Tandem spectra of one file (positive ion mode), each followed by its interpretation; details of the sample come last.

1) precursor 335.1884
55.055 4 C4H7+
91.913 5
102.961 5
151.155 4
302.225 5
311.675 4
317.177 49 C19H26ClN2+ (loss of H2O)
333.111 5
335.188 100 precursor
Annotation: Best ion formula, uncertain: C19H28ClN2O+. A better scan would help confirm this. Estimated probability 0.81. Retention 4.8 min.

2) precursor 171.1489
55.055 20 C4H7+
72.045 49 C3H6NO+ (loss of C6H13N)
83.085 16 C6H11+ (loss of C3H8N2O)
88.953 9
89.071 83 C3H9N2O+ (loss of C6H10)
89.940 17
107.950 10
130.966 41
148.977 69
171.149 100 precursor
Annotation: Tentatively 3-Cyclohexyl-1,1-dimethylurea, CN(C)C(=O)NC1CCCCC1 (C9H18N2O, [M+H]+). Estimated probability 0.59. Retention 4.8 min.
Ranked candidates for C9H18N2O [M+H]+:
- 59% 3-Cyclohexyl-1,1-dimethylurea, CN(C)C(=O)NC1CCCCC1
- 41% none of these

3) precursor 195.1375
57.070 58 C4H9+
71.952 25
95.085 30 C7H11+
109.101 83 C8H13+ (loss of C4H6O2)
111.080 44 C7H11O+ (loss of C5H8O)
113.963 100
131.974 51
135.044 39
149.132 42 C11H17+ (loss of CH2O2)
167.143 41 C11H19O+ (loss of CO)
Annotation: Likely formula C12H18O2 ([M+H]+, ion C12H19O2+). Estimated probability 0.73. Retention 4.8 min.

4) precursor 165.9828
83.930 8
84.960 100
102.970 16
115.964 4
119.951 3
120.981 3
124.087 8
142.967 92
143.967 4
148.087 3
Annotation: Likely inorganic or metal-containing ion. Estimated probability 0.80. Retention 4.9 min.

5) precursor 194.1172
58.065 20 C3H8N+
71.952 6
81.070 2
111.968 2
112.978 2
129.979 2
130.989 2
133.101 2
135.044 76 C8H7O2+ (loss of C3H9N)
194.117 100 precursor
Annotation: [M]+ of C11H16NO2; a weak lead is (4-carboxyphenyl)methyl-trimethylazanium, C[N+](C)(C)Cc1ccc(C(=O)O)cc1 or something close to it. Estimated probability 0.52. Retention 4.9 min.
Ranked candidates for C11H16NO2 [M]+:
- 49% (4-carboxyphenyl)methyl-trimethylazanium, C[N+](C)(C)Cc1ccc(C(=O)O)cc1
- 6% (3-carboxyphenyl)methyl-trimethylazanium, C[N+](C)(C)Cc1cccc(C(=O)O)c1
- 45% none of these

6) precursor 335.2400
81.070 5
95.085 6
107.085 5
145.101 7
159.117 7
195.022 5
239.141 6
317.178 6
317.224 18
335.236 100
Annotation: Fragments with one fitting formula: 159.117 C12H15+, 145.101 C11H13+, 107.085 C8H11+, 95.085 C7H11+, 81.070 C6H9+. Retention 4.9 min.

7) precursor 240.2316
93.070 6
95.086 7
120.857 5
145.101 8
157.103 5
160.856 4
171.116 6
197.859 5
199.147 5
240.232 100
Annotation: Composition C15H30NO+; not identified further. A better scan would help confirm this. Retention 4.9 min.

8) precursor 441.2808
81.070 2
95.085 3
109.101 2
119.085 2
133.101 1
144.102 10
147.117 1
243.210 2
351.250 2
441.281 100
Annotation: Best ion formula, uncertain: C20H43NO7P+. What was isolated is the M+1 isotope of that ion. Estimated probability 0.53. Retention 4.9 min.

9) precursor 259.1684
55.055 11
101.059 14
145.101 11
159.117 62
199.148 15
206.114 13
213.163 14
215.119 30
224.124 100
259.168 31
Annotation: Composition C17H23O2+; not identified further. Retention 5.0 min.

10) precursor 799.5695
147.117 3
159.117 3
199.148 4
213.163 7 C16H21+
245.153 5 C16H21O2+
319.240 5 C24H31+
337.252 6 C24H33O+
355.263 100 C24H35O2+
356.266 12
373.273 35 C24H37O3+
Annotation: Best ion formula, uncertain: C48H79O9+. This ion alone may not settle the call. Estimated probability 0.68. Retention 5.0 min.

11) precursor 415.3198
81.070 10 C6H9+
95.085 9 C7H11+
107.085 9 C8H11+
109.101 9 C8H13+
118.086 10
145.101 16 C11H13+
147.117 7 C11H15+
161.132 9 C12H17+
397.309 100 C27H41O2+ (loss of H2O)
415.322 7 precursor
Annotation: [M+H-2H2O]+ of C27H46O5; a weak lead is trihydroxycholestanoic acid, CC(CCCC(C)C1CCC2C3C(O)CC4CC(O)CCC4(C)C3CC(O)C12C)C(=O)O or something close to it. Likely class: Steroids and steroid derivatives. Estimated probability 0.64. Retention 5.0 min.
Ranked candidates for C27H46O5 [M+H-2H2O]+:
- 16% trihydroxycholestanoic acid, CC(CCCC(C)C1CCC2C3C(O)CC4CC(O)CCC4(C)C3CC(O)C12C)C(=O)O
- 3% CCC1C(O)C2C(CC(O)C3(C)C(C(C)CC(C)C(=O)O)CCC23)C2(C)CCC(O)CC12
- 81% none of these

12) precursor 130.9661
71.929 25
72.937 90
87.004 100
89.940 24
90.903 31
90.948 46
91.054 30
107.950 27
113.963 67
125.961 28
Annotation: Likely inorganic or metal-containing ion. Estimated probability 0.80. Retention 5.0 min.

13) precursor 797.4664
85.028 26 C4H5O2+
91.039 26 C3H7O3+
95.085 41 C7H11+
109.101 44 C8H13+
141.018 100 C6H5O4+
175.148 30 C13H19+
177.164 29 C13H21+
189.163 24 C14H21+
423.361 56 C30H47O+
441.373 34 C30H49O2+
Annotation: [M+H]+ of C42H68O14; a weak lead is Soyasaponin III, CC1(C)CC(O)C2(C)CCC3(C)C(=CCC4C5(C)CCC(OC6OC(C(=O)O)C(O)C(O)C6OC6OC(CO)C(O)C(O)C6O)C(C)(CO)C5CCC43C)C2C1 or something close to it. Estimated probability 0.52. Retention 5.1 min.
Ranked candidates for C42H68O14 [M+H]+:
- 29% Soyasaponin III, CC1(C)CC(O)C2(C)CCC3(C)C(=CCC4C5(C)CCC(OC6OC(C(=O)O)C(O)C(O)C6OC6OC(CO)C(O)C(O)C6O)C(C)(CO)C5CCC43C)C2C1
- 71% none of these

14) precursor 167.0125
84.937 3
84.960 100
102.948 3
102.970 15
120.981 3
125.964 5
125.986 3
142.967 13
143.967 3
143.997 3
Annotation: Likely inorganic or metal-containing ion. Estimated probability 0.80. Retention 5.1 min.

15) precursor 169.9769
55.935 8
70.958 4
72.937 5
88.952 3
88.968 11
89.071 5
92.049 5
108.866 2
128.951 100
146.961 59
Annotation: Likely inorganic or metal-containing ion. Estimated probability 0.80. Retention 5.2 min.

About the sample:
Organism or sample type: Mus musculus
Mass spectrometer: Q Exactive
This injection: sleep: sleep deprivation; time: necropsy; material: stool; treatment: BBS (control); extract: methanol-water (1:1); latitude and longitude as deposited: 42.06 N, 87.67 W; strain: C57BL/6N; method: C18 reverse phase, positive mode, Q Exactive
Title: ONR Primary - Stool
Keywords: sleep, GNPS, ONR, Stool, Metabolomics
